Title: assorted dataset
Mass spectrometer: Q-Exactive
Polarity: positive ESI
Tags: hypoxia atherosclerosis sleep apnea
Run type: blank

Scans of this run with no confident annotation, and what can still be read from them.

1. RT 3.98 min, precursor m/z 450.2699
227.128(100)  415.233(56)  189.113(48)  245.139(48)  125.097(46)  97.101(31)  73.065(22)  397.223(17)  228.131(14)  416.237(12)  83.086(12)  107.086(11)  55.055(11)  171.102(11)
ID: Best ion formula, uncertain: C21H40NO9+.
Assigned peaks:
- 55.055 C4H7+
- 73.065 C4H9O+
- 83.086 C6H11+
- 97.101 C7H13+
- 107.086 C8H11+
- 125.097 C8H13O+
- 171.102 C9H15O3+
- 189.113 C9H17O4+
- 227.128 C12H19O4+
- 245.139 C12H21O5+
- 397.223 C21H33O7+
- 415.233 C21H35O8+

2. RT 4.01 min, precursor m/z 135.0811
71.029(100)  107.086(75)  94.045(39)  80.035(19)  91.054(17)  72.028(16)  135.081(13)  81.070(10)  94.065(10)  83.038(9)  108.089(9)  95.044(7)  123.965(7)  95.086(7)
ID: Ion C9H11O+, likely [M+H]+ of C9H10O; structure open. Much of the strong signal is not assigned to this ion.

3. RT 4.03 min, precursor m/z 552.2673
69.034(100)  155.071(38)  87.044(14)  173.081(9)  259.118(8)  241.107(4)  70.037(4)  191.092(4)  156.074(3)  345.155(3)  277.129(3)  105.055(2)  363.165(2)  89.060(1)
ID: [M+NH4]+ of C24H38O13, probably CC(O)CC(=O)OC(C)CC(=O)OC(C)CC(=O)OC(C)CC(=O)OC(C)CC(=O)OC(C)CC(=O)O. Class: Carboxylic acids and derivatives. Confidence 0.79.
Assigned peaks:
- 69.034 C4H5O+
- 87.044 C4H7O2+
- 155.071 C8H11O3+
- 173.081 C8H13O4+
- 191.092 C8H15O5+
- 241.107 C12H17O5+
- 259.118 C12H19O6+
Ranked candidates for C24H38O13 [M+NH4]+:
- CC(O)CC(=O)OC(C)CC(=O)OC(C)CC(=O)OC(C)CC(=O)OC(C)CC(=O)OC(C)CC(=O)O, p=0.79
- none of these, p=0.21

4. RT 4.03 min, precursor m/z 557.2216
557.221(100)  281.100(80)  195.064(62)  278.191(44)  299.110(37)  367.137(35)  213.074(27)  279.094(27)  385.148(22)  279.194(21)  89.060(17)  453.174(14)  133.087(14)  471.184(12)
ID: Best ion formula, uncertain: C24H38NaO13+. Confidence 0.81.
Assigned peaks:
- 89.060 C4H9O2+
- 133.087 C6H13O3+
- 195.064 C8H12NaO4+
- 213.074 C8H14NaO5+
- 281.100 C12H18NaO6+
- 299.110 C12H20NaO7+
- 367.137 C16H24NaO8+
- 385.148 C16H26NaO9+
- 453.174 C20H30NaO10+
- 471.184 C20H32NaO11+
- 557.221 C24H38NaO13+ (precursor)

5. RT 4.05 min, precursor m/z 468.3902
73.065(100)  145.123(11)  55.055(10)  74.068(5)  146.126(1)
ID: Best ion formula, uncertain: C24H54NO7+. Confidence 0.61.
Assigned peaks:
- 55.055 C4H7+
- 73.065 C4H9O+
- 145.123 C8H17O2+
Ranked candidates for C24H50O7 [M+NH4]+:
- OCCCCOCCCCOCCCCOCCCCOCCCCOCCCCO, p=0.49
- none of these, p=0.51

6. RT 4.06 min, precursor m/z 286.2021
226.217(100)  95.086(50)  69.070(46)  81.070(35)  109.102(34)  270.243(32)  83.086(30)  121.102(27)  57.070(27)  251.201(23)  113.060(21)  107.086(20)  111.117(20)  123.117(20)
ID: Best ion formula, uncertain: C15H28NO4+. Confidence 0.83.
Assigned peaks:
- 57.070 C4H9+
- 69.070 C5H9+
- 81.070 C6H9+
- 83.086 C6H11+
- 95.086 C7H11+
- 107.086 C8H11+
- 109.102 C8H13+
- 111.117 C8H15+
- 113.060 C6H9O2+
- 121.102 C9H13+
- 123.117 C9H15+

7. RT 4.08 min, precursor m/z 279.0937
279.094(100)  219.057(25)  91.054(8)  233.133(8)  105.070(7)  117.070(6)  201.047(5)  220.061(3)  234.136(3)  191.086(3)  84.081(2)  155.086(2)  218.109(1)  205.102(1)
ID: Best ion formula, uncertain: C18H16OP+.

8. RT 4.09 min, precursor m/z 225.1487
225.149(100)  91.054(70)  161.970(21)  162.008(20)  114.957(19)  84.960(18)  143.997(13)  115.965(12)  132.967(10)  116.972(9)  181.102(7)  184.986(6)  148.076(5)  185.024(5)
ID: Best ion formula, uncertain: C13H21O3+. This spectrum alone may not be enough to confirm it.

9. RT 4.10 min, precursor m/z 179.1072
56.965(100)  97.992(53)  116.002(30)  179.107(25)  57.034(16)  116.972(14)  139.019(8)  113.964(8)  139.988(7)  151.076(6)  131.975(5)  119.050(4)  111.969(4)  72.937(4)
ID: Best ion formula, uncertain: C11H15O2+. This spectrum alone may not be enough to confirm it. Much of the strong signal is not assigned to this ion.

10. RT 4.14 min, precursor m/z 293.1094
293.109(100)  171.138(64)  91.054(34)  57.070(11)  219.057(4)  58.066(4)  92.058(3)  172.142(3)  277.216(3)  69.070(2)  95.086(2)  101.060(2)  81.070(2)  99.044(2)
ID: Small ions: 91.054 C7H7+, 58.066 C3H8N+, 57.070 C4H9+. Often a marker: 91.054 (benzyl or tropylium); isomers are possible. No formula scored well. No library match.

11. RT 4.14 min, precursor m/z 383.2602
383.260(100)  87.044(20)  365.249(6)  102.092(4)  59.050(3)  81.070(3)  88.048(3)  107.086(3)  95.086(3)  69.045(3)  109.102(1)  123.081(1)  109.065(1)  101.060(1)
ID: Losses from the precursor: H2O to 365.249. Small ions: 109.102 C8H13+, 109.065 C7H9O+, 107.086 C8H11+, 95.086 C7H11+, 87.044 C4H7O2+, 81.070 C6H9+, 69.045 C3H5N2+, 59.050 C3H7O+. No formula scored well. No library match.

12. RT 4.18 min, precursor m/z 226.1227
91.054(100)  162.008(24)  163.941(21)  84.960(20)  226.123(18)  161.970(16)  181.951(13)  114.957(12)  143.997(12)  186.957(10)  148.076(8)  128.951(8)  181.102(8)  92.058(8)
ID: Best ion formula, uncertain: C15H16NO+. Much of the strong signal is not assigned to this ion.

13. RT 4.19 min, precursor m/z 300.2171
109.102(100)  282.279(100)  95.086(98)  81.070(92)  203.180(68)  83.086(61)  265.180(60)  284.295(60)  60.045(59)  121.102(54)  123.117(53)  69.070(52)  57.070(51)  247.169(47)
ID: Best ion formula, uncertain: C16H30NO4+. This scan alone may not settle the call. Confidence 0.89.
Assigned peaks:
- 57.070 C4H9+
- 69.070 C5H9+
- 81.070 C6H9+
- 83.086 C6H11+
- 95.086 C7H11+
- 109.102 C8H13+
- 121.102 C9H13+
- 123.117 C9H15+
- 203.180 C15H23+
- 247.169 C16H23O2+
- 265.180 C16H25O3+

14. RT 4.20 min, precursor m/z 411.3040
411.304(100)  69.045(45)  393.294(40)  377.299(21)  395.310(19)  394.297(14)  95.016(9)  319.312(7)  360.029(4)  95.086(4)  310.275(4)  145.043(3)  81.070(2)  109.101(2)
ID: Losses from the precursor: H2O to 393.294. Tentative formulas, best first: C23H43N2O2S+ 0.77. If right, neutral C23H42N2O2S, [M+H]+. If C23H43N2O2S+: peaks explained: 393.294 C23H41N2OS+, 319.312 C21H39N2+, 310.275 C19H36NO2+, 145.043 C5H9N2OS+, 95.086 C7H11+, 95.016 C2H7O2S+, 81.070 C6H9+, 69.045 C3H5N2+. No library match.

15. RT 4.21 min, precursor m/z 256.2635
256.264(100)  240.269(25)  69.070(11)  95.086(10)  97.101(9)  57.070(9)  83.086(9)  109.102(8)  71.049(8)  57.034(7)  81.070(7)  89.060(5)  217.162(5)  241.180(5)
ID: Best ion formula, uncertain: C16H34NO+. Confidence 0.86.
Assigned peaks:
- 57.034 C3H5O+
- 57.070 C4H9+
- 69.070 C5H9+
- 71.049 C4H7O+
- 81.070 C6H9+
- 83.086 C6H11+
- 95.086 C7H11+
- 97.101 C7H13+
- 109.102 C8H13+
- 256.264 C16H34NO+ (precursor)

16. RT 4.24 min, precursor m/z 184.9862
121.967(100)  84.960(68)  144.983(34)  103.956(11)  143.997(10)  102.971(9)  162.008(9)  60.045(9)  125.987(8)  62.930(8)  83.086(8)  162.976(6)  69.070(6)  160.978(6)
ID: No formula scored well. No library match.

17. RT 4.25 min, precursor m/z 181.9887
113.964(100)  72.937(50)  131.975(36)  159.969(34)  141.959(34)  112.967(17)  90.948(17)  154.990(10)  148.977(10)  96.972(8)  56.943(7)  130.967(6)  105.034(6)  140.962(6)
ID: Reads as inorganic or metal-containing ion. Confidence 0.80.

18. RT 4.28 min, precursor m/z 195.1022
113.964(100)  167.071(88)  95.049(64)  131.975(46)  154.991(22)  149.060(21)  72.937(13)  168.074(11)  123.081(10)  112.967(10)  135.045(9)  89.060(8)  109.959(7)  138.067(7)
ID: Best ion formula, uncertain: C11H15O3+.

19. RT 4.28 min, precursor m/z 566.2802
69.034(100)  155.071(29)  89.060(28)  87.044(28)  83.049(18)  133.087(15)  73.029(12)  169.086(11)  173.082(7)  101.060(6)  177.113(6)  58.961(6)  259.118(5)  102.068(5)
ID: Ion C25H44NO13+, likely [M+NH4]+ of C25H40O13; structure open. Confidence 0.89.
Assigned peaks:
- 69.034 C4H5O+
- 73.029 C3H5O2+
- 83.049 C5H7O+
- 87.044 C4H7O2+
- 89.060 C4H9O2+
- 101.060 C5H9O2+
- 133.087 C6H13O3+
- 155.071 C8H11O3+
- 169.086 C9H13O3+
- 173.082 C8H13O4+
- 177.113 C8H17O4+
- 259.118 C12H19O6+
Ranked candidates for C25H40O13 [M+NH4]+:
- COC(=O)CC(C)OC(=O)CC(C)OC(=O)CC(C)OC(=O)CC(C)OC(=O)CC(C)OC(=O)CC(C)O (in silico), p=0.20
- none of these, p=0.80

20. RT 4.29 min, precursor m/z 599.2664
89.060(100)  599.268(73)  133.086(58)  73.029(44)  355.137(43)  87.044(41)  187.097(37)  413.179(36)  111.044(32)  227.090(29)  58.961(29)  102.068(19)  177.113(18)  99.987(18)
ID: Ion C27H44NaO13+, likely [M+Na]+ of C27H44O13; structure open. Class: Carboxylic acids and derivatives. Another ion of the same compound would help confirm this. Confidence 0.85.
Assigned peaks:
- 73.029 C3H5O2+
- 87.044 C4H7O2+
- 89.060 C4H9O2+
- 111.044 C6H7O2+
- 133.086 C6H13O3+
- 177.113 C8H17O4+
- 187.097 C9H15O4+
- 227.090 C9H16NaO5+
- 355.137 C15H24NaO8+
- 413.179 C18H30NaO9+
- 599.268 C27H44NaO13+ (precursor)

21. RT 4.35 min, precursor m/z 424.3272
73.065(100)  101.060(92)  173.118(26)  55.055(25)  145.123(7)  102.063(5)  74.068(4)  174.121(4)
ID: Tentative formulas, best first: C21H46NO7+ 0.85. If C21H46NO7+: main product ions: 173.118 C9H17O3+, 145.123 C8H17O2+, 101.060 C5H9O2+, 73.065 C4H9O+, 55.055 C4H7+. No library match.

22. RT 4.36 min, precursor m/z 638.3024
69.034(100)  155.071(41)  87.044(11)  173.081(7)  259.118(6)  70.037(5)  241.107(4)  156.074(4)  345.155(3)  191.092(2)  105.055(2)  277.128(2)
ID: [M+NH4]+ of C28H44O15, probably CC(O)CC(=O)OC(C)CC(=O)OC(C)CC(=O)OC(C)CC(=O)OC(C)CC(=O)OC(C)CC(=O)OC(C)CC(=O)O. Confidence 0.78.
Assigned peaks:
- 69.034 C4H5O+
- 87.044 C4H7O2+
- 155.071 C8H11O3+
- 173.081 C8H13O4+
- 241.107 C12H17O5+
- 259.118 C12H19O6+
Ranked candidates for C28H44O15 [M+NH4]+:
- CC(O)CC(=O)OC(C)CC(=O)OC(C)CC(=O)OC(C)CC(=O)OC(C)CC(=O)OC(C)CC(=O)OC(C)CC(=O)O, p=0.78
- none of these, p=0.22

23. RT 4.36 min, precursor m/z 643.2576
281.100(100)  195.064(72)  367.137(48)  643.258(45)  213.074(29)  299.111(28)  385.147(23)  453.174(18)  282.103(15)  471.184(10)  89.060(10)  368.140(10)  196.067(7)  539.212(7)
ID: [M+Na]+ of C28H44O15, probably CC(O)CC(=O)OC(C)CC(=O)OC(C)CC(=O)OC(C)CC(=O)OC(C)CC(=O)OC(C)CC(=O)OC(C)CC(=O)O. Class: Carboxylic acids and derivatives. Confidence 0.79.
Assigned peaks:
- 89.060 C4H9O2+
- 195.064 C8H12NaO4+
- 213.074 C8H14NaO5+
- 281.100 C12H18NaO6+
- 299.111 C12H20NaO7+
- 367.137 C16H24NaO8+
- 385.147 C16H26NaO9+
- 453.174 C20H30NaO10+
- 471.184 C20H32NaO11+
- 643.258 C28H44NaO15+ (precursor)
Ranked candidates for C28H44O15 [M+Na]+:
- CC(O)CC(=O)OC(C)CC(=O)OC(C)CC(=O)OC(C)CC(=O)OC(C)CC(=O)OC(C)CC(=O)OC(C)CC(=O)O, p=0.79
- none of these, p=0.21

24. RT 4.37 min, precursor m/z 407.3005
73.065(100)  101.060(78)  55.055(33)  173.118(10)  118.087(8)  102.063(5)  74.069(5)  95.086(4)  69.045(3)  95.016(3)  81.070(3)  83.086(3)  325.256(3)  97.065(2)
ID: Tentative formulas, best first: C21H43O7+ 0.54. If right, neutral C21H42O7, [M+H]+. If C21H43O7+: fragments: 173.118 C9H17O3+, 101.060 C5H9O2+, 73.065 C4H9O+, 55.055 C4H7+. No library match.

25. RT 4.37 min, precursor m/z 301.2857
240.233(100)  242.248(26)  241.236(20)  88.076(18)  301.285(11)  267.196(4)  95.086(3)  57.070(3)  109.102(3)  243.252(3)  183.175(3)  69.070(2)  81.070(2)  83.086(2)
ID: [M+H]+ of C17H36N2O2; probably lauramidopropyl dimethylamine oxide, CCCCCCCCCCCC(=O)NCCC[N+](C)(C)[O-] or a near isomer. Class: Fatty Acyls. Confidence 0.73.
Assigned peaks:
- 88.076 C4H10NO+
- 240.233 C15H30NO+
- 242.248 C15H32NO+
- 301.285 C17H37N2O2+ (precursor)
Ranked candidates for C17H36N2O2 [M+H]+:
- lauramidopropyl dimethylamine oxide, CCCCCCCCCCCC(=O)NCCC[N+](C)(C)[O-], p=0.73
- none of these, p=0.27

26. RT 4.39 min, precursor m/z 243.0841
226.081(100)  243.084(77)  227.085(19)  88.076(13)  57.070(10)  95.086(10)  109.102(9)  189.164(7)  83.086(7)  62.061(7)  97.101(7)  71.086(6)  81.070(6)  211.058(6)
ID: Small ions: 88.076 C4H10NO+, 83.086 C6H11+, 81.070 C6H9+, 71.086 C5H11+, 62.061 C2H8NO+, 57.070 C4H9+. No formula scored well. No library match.

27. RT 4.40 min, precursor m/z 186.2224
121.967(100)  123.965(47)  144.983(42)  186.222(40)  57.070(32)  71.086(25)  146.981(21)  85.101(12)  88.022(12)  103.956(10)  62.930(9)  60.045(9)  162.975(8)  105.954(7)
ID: Best ion formula, uncertain: C12H28N+. Much of the strong signal is not assigned to this ion.

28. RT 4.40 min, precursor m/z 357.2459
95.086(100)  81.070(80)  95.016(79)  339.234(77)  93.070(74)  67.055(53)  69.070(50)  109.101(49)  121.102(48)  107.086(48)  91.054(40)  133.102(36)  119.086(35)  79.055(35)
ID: Small ions: 133.102 C10H13+, 121.102 C9H13+, 119.086 C9H11+, 109.101 C8H13+, 107.086 C8H11+, 95.086 C7H11+, 93.070 C7H9+, 91.054 C7H7+, 81.070 C6H9+, 79.055 C6H7+, 69.070 C5H9+, 67.055 C5H7+. Often a marker: 91.054 (benzyl or tropylium); isomers are possible. No formula scored well. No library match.

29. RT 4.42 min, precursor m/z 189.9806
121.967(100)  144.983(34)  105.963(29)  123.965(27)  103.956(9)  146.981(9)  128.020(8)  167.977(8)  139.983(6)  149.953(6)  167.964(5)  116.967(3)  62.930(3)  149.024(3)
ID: Reads as inorganic or metal-containing ion. Confidence 0.80.
